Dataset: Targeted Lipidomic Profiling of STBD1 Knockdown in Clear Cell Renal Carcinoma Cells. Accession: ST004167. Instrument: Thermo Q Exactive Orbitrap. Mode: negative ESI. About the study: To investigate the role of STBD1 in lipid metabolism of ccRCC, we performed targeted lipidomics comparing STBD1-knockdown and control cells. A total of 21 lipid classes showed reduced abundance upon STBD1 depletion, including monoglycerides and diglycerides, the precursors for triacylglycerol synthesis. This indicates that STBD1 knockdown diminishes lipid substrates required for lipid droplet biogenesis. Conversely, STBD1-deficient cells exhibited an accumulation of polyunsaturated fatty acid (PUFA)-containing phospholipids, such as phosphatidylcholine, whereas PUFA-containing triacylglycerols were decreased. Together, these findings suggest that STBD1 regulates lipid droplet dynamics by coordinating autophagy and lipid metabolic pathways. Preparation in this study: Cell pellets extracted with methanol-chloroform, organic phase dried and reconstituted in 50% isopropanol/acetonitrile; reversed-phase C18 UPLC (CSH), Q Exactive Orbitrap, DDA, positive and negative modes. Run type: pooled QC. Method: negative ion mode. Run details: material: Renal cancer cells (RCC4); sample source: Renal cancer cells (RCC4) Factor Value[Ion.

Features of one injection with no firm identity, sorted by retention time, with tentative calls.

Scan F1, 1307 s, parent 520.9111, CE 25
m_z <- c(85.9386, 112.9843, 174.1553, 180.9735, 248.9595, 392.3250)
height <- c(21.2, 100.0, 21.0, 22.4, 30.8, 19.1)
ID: Likely inorganic or metal-containing ion.

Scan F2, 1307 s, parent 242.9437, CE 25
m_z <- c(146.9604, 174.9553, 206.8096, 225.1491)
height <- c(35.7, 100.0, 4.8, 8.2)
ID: Likely inorganic or metal-containing ion. A better scan would help confirm this. The spectrum may be mixed.

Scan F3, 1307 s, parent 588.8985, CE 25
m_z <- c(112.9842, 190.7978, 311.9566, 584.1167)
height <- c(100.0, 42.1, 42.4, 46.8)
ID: Likely inorganic or metal-containing ion.

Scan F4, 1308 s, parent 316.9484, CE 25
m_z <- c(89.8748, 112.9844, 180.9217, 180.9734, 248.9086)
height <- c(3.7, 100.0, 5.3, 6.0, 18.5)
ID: Likely inorganic or metal-containing ion.

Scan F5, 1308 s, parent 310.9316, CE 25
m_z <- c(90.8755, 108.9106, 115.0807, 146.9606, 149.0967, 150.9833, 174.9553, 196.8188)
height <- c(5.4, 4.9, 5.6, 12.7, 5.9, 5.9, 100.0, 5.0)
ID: Likely inorganic or metal-containing ion.

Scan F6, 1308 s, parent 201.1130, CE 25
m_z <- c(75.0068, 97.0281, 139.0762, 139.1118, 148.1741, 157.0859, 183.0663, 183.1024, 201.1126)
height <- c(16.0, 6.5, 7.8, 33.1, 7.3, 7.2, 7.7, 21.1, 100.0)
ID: Tentatively Sebacic acid, O=C(O)CCCCCCCCC(=O)O (C10H18O4, [M-H]-).

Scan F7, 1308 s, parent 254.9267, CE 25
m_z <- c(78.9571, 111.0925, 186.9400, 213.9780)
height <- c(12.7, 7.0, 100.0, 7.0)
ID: Likely inorganic or metal-containing ion. The spectrum may be mixed.

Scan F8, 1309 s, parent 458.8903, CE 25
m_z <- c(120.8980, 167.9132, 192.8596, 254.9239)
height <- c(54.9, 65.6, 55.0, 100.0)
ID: Likely inorganic or metal-containing ion.
